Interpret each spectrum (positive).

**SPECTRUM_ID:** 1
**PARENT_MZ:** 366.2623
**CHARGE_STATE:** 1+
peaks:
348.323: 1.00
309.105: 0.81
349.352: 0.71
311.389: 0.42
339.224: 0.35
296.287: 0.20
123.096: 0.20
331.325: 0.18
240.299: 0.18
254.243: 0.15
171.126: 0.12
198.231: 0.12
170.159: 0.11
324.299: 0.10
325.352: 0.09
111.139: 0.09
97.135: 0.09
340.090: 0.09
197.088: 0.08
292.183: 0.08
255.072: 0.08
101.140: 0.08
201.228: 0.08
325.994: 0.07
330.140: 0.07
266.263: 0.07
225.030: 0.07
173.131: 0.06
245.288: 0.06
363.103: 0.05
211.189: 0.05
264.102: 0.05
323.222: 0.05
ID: Best ion formula, uncertain: C21H36NO4+. This scan alone may not settle the call. RT = 4218 s

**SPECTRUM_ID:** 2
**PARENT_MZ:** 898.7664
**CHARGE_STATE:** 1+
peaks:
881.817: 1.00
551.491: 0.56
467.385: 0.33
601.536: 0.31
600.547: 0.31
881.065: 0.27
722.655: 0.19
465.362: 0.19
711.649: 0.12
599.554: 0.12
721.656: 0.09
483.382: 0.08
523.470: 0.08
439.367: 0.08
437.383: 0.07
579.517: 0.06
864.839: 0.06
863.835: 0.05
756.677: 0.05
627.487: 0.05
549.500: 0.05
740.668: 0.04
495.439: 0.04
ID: Best ion formula, uncertain: C57H102NO6+. What was isolated is the M+2 isotope of that ion. Confidence 0.87. RT = 4206 s

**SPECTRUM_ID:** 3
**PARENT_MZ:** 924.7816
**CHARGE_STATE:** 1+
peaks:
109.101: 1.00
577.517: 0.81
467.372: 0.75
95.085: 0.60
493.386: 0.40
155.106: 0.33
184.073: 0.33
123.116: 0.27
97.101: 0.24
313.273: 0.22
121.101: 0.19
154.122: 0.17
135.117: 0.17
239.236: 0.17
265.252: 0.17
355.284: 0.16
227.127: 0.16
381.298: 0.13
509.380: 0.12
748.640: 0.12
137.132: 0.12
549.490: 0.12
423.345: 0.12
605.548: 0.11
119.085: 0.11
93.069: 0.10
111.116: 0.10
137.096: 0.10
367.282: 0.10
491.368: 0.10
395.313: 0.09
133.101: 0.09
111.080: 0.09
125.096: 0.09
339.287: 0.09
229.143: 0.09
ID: Low-mass fragments fit 155.106 C9H15O2+, 154.122 C9H16NO+, 137.132 C10H17+, 137.096 C9H13O+, 135.117 C10H15+, 133.101 C10H13+, 123.116 C9H15+, 121.101 C9H13+, 119.085 C9H11+, 111.116 C8H15+, 109.101 C8H13+, 97.101 C7H13+, 95.085 C7H11+, 93.069 C7H9+. No confident formula. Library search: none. RT = 4210 s

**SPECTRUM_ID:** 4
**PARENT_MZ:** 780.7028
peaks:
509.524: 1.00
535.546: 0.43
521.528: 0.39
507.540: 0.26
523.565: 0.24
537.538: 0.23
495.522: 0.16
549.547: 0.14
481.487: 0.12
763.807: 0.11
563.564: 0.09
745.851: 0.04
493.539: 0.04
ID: Best ion formula, uncertain: C48H94NO6+. This scan alone may not settle the call. RT = 4205 s

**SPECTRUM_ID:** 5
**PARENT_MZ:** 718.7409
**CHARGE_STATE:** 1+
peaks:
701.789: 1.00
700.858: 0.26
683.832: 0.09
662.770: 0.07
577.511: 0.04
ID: Best ion formula, uncertain: C48H96NO2+. This scan alone may not settle the call. Some main peaks are unassigned, so the spectrum may be mixed. RT = 4212 s

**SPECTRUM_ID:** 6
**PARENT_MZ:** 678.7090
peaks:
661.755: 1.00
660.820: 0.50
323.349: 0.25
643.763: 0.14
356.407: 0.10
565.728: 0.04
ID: Reads as inorganic or metal-containing ion. Confidence 0.65. RT = 4207 s

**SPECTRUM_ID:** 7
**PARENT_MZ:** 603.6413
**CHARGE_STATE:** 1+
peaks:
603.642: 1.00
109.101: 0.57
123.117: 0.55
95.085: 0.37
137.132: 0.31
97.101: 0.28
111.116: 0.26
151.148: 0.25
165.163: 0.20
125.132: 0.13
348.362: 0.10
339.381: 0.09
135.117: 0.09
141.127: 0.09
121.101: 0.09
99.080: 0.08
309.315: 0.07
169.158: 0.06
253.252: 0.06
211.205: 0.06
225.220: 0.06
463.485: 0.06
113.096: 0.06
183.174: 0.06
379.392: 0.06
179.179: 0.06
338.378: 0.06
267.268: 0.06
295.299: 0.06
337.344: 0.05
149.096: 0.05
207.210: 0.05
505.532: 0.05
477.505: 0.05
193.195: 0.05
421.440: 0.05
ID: Best ion formula, uncertain: C42H83O+. Confidence 0.74. RT = 4216 s.
Fragment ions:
  95.085 C7H11+
  97.101 C7H13+
  99.080 C6H11O+
  109.101 C8H13+
  111.116 C8H15+
  113.096 C7H13O+
  121.101 C9H13+
  123.117 C9H15+
  125.132 C9H17+
  135.117 C10H15+
  137.132 C10H17+
  141.127 C9H17O+
  151.148 C11H19+
  165.163 C12H21+
  169.158 C11H21O+
  179.179 C13H23+
  183.174 C12H23O+
  193.195 C14H25+
  207.210 C15H27+
  211.205 C14H27O+
  225.220 C15H29O+
  253.252 C17H33O+
  267.268 C18H35O+
  295.299 C20H39O+
  309.315 C21H41O+
  337.344 C23H45O+
  379.392 C26H51O+
  421.440 C29H57O+
  463.485 C32H63O+
  505.532 C35H69O+
  603.642 C42H83O+ precursor

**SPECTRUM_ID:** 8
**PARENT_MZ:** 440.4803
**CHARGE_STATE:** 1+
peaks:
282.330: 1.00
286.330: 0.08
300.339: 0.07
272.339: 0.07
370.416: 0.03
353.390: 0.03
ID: Best ion formula, uncertain: C29H62NO+. RT = 4211 s

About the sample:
Organism or sample type: Homo sapiens
Instrument: LTQ Orbitrap Velos
Preparation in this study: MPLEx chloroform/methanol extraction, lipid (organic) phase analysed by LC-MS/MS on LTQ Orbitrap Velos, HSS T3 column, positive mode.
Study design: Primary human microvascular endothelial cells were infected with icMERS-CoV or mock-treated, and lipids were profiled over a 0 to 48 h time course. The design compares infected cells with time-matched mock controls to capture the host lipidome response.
Material: primary human microvascular endothelial cells
Method: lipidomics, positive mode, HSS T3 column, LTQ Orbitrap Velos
Treatment: icMERS-CoV infection
Time: 12 h
Extract: MPLEx chloroform phase (lipids)
Dataset: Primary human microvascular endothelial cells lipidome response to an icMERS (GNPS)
